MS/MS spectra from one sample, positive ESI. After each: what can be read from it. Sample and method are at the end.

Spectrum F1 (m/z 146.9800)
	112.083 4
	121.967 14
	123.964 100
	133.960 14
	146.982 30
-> Reads as inorganic or metal-containing ion. (p = 0.80). It comes off at 10.4 min.

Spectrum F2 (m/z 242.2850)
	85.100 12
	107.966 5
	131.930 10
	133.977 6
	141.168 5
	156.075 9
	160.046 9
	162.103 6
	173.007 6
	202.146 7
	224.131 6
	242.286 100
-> The ion is C16H36N+. It comes off at 10.4 min.

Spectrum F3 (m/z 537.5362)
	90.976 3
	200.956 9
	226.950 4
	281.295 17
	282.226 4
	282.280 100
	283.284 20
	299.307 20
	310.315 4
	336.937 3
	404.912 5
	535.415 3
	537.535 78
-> [M+H]+ of C34H68N2O2; a weak lead is N-[2-(hexadecanoylamino)ethyl]hexadecanamide, CCCCCCCCCCCCCCCC(=O)NCCNC(=O)CCCCCCCCCCCCCCC or something close to it. Class: Fatty Acyls. (p = 0.68). It comes off at 10.4 min.
Fragment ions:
281.295: C18H37N2+
282.280: C18H36NO+
299.307: C18H39N2O+
537.535: precursor
Chance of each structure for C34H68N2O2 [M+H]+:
N-[2-(hexadecanoylamino)ethyl]hexadecanamide, CCCCCCCCCCCCCCCC(=O)NCCNC(=O)CCCCCCCCCCCCCCC: 0.68
something else: 0.32

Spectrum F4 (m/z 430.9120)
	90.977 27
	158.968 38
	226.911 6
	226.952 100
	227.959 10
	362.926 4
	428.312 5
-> Reads as inorganic or metal-containing ion. (p = 0.80). It comes off at 10.5 min.

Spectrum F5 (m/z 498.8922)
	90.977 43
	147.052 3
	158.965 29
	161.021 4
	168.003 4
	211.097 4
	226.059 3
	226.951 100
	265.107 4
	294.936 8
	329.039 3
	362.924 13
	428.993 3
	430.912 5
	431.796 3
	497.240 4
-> Reads as inorganic or metal-containing ion. (p = 0.80). It comes off at 10.3 min.

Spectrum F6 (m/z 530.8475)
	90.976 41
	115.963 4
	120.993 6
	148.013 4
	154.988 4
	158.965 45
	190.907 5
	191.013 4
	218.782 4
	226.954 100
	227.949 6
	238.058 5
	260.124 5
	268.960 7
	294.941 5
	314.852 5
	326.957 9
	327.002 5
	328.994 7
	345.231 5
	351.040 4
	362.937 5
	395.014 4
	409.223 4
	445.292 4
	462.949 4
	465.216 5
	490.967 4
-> Reads as inorganic or metal-containing ion. (p = 0.80). It comes off at 10.5 min.

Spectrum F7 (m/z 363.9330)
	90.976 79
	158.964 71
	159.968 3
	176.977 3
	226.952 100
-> Reads as inorganic or metal-containing ion. (p = 0.80). It comes off at 10.4 min.

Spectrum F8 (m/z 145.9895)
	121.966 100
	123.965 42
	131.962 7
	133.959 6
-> Reads as inorganic or metal-containing ion. (p = 0.80). It comes off at 10.5 min.

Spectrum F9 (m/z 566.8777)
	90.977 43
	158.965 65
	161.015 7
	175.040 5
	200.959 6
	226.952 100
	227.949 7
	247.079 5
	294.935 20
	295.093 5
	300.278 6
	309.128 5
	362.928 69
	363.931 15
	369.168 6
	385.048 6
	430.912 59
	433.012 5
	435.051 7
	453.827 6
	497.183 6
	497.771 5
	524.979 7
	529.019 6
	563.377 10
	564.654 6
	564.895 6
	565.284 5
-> Reads as inorganic or metal-containing ion. (p = 0.80). It comes off at 10.4 min.

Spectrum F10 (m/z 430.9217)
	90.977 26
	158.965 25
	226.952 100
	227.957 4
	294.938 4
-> Reads as inorganic or metal-containing ion. (p = 0.80). It comes off at 10.5 min.

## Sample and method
Mass spectrometer: impact
Sample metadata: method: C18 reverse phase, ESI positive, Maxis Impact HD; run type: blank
Data set: Malawi Legume Study
